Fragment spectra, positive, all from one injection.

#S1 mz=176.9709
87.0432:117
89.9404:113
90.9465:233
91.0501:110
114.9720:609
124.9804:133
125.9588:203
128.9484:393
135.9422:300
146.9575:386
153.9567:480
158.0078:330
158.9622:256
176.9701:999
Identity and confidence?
Likely inorganic or metal-containing ion. Confidence 0.80. tR 10.9 min.

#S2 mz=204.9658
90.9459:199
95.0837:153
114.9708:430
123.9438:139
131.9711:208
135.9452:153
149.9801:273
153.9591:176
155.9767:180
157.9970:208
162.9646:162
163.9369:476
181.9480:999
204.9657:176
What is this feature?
Likely inorganic or metal-containing ion. Confidence 0.65. tR 10.9 min.

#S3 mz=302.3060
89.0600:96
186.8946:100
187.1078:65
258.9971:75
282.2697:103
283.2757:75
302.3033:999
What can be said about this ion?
Best ion formula, uncertain: C18H40NO2+. tR 12.2 min.

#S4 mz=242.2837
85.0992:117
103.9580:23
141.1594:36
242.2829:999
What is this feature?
Composition C16H36N+; not identified further. tR 11.9 min.

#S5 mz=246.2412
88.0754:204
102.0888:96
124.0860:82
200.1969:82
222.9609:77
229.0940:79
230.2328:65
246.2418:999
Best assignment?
Best ion formula, uncertain: C14H32NO2+. A better scan would help confirm this. tR 11.5 min.

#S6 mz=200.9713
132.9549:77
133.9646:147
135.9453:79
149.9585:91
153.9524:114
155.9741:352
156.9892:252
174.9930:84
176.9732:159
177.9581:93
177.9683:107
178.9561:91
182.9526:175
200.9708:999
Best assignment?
Likely inorganic or metal-containing ion. Confidence 0.65. tR 12.3 min.

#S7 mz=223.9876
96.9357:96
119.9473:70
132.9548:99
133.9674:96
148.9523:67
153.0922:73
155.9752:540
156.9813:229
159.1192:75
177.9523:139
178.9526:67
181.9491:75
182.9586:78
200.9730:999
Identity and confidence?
Likely inorganic or metal-containing ion. Confidence 0.80. tR 12.2 min.

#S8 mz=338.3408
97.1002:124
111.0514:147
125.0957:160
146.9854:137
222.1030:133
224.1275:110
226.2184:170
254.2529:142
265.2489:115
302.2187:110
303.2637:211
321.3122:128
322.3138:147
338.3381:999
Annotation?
Best ion formula, uncertain: C22H44NO+. A better scan would help confirm this. tR 11.9 min.

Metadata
Sample origin: Homo sapiens
Mass spectrometer: maXis
Study design: Fecal swab extracts from American Gut participants were profiled by untargeted LC-MS/MS. The design compares people who eat more than 30 types of plants per week with those who eat fewer than 10.
Extract: 90% ethanol-water
Material: feces (swab extract)
Project: AMG Veg 500 09222016
Keywords: fecal, American Gut, plant eaters
Repository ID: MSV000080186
